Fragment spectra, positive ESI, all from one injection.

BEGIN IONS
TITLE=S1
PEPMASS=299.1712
56.966 23
70.066 32 C4H8N+
83.061 100 C4H7N2+
84.081 11 C5H10N+
112.076 39 C6H10NO+ loss of C7H13N3O3
120.081 8 C8H10N+ loss of C5H13N3O4
128.082 11 C5H10N3O+ loss of C8H13NO3
136.062 17
189.123 8 C8H17N2O3+ loss of C5H6N2O
299.171 87 C13H23N4O4+ (precursor)
END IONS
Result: Tentative composition C13H23N4O4+. Collision energy 27.5.

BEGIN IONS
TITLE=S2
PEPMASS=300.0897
56.966 6
70.066 6 C4H8N+
137.059 7 C8H9O2+ loss of C5H9NO3S
149.006 13 C8H5OS+ loss of C5H13NO4
150.014 5
161.005 6 C9H5OS+ loss of C4H13NO4
168.052 10
177.079 5
178.008 18 C9H6O2S+•
193.032 100 C10H9O2S+ loss of C3H9NO3
END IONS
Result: Tentative composition C13H18NO5S+. Collision energy 27.5.

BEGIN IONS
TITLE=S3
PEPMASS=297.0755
168.057 5 C12H8O+•
183.081 2 C13H11O+ loss of C4H2O4
196.052 12 C13H8O2+•
211.075 12 C14H11O2+ loss of C3H2O3
224.047 16 C14H8O3+•
239.070 38 C15H11O3+ loss of C2H2O2
241.086 3 C15H13O3+ loss of C2O2
252.041 5 C15H8O4+•
267.065 24 C16H11O4+ loss of CH2O
297.075 100 C17H13O5+ (precursor)
END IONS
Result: [M+H]+ of C17H12O5; a weak lead is Pseudobaptigenin methyl ether, COc1ccc2c(=O)c(-c3ccc4c(c3)OCO4)coc2c1 or something close to it. Likely class: Isoflavonoids. Collision energy 27.5.
Possible structures for C17H12O5 [M+H]+ (probability): Pseudobaptigenin methyl ether, COc1ccc2c(=O)c(-c3ccc4c(c3)OCO4)coc2c1: 0.27 | other: 0.73

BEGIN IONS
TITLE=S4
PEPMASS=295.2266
55.055 42 C4H7+
67.055 90 C5H7+
69.071 59 C5H9+
79.055 60 C6H7+
81.034 87 C5H5O+
81.071 91 C6H9+
93.070 59 C7H9+
95.050 50 C6H7O+
151.112 70 C10H15O+ loss of C8H16O2
277.216 100 C18H29O2+ loss of H2O
END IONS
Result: A weak lead: FA 18:3;O, C18H30O3, [M+H]+. Collision energy 27.5.

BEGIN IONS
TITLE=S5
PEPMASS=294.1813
56.050 5 C3H6N+
56.966 6
69.071 3
84.081 100 C5H10N+
85.029 5 C4H5O2+
120.081 5 C8H10N+ loss of C7H14N2O3
129.102 13 C6H13N2O+ loss of C9H11NO2
147.113 5 C6H15N2O2+ loss of C9H9NO
277.154 5 C15H21N2O3+ loss of NH3
294.181 7 C15H24N3O3+ (precursor)
END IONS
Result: [M+H]+ of C15H23N3O3; a weak lead is Lysylphenylalanine, NCCCCC(N)C(=O)NC(Cc1ccccc1)C(=O)O or something close to it. Likely class: Carboxylic acids and derivatives. Collision energy 27.5.
Possible structures for C15H23N3O3 [M+H]+ (probability): Lysylphenylalanine, NCCCCC(N)C(=O)NC(Cc1ccccc1)C(=O)O: 0.56 | phenylalanyllysine, NCCCCC(NC(=O)C(N)Cc1ccccc1)C(=O)O: 0.06 | other: 0.38

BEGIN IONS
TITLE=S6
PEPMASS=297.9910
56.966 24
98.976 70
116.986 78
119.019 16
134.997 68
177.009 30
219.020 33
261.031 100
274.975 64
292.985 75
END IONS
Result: Reads as inorganic or metal-containing ion. Collision energy 27.5.

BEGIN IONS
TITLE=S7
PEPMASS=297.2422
55.055 74 C4H7+
67.055 99 C5H7+
69.071 72 C5H9+
79.055 50 C6H7+
81.071 100 C6H9+
95.086 78 C7H11+
97.102 56 C7H13+
107.086 47 C8H11+ loss of C10H22O3
109.102 52 C8H13+ loss of C10H20O3
279.232 57 C18H31O2+ loss of H2O
END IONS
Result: A weak lead: FA 18:1;O2, C18H34O4, [M+H-H2O]+. Collision energy 27.5.

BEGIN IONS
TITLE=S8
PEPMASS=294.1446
83.061 57 C4H7N2+
84.045 66 C4H6NO+
84.081 13 C5H10N+
120.081 100 C8H10N+ loss of C6H10N2O4
166.086 30 C9H12NO2+ loss of C5H8N2O2
204.102 17 C12H14NO2+ loss of C2H6N2O2
231.113 27 C13H15N2O2+ loss of CH5NO2
250.108 23 C13H16NO4+ loss of CH4N2
276.134 56 C14H18N3O3+ loss of H2O
277.118 18 C14H17N2O4+ loss of NH3
END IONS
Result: [M+H]+ of C14H19N3O4; a weak lead is Gln-Phe, NC(=O)CCC(N)C(=O)NC(Cc1ccccc1)C(=O)O or something close to it. Likely class: Carboxylic acids and derivatives. Collision energy 27.5.
Possible structures for C14H19N3O4 [M+H]+ (probability): Gln-Phe, NC(=O)CCC(N)C(=O)NC(Cc1ccccc1)C(=O)O: 0.67 | other: 0.33

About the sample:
Source given for the study: Sesbania cannabina
Acquired on: Q Exactive
Data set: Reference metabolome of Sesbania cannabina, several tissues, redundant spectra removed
